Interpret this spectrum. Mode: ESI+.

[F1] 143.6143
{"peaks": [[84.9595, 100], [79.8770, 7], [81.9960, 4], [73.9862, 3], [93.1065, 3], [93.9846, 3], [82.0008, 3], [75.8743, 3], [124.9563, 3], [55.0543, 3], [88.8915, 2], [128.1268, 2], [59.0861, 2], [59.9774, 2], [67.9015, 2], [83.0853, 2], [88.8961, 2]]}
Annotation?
Reads as inorganic or metal-containing ion. (p = 0.65). RT 0.7 min.

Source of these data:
Organisms in the study include: Aspergillaceae sp., Meruliaceae sp.
Mass spectrometer: Q Exactive Plus
Preparation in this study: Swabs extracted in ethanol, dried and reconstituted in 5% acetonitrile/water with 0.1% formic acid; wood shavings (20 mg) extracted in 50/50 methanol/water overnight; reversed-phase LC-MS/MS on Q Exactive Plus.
Extract: 50/50 methanol/water
Material: unwetted wood shavings
Title: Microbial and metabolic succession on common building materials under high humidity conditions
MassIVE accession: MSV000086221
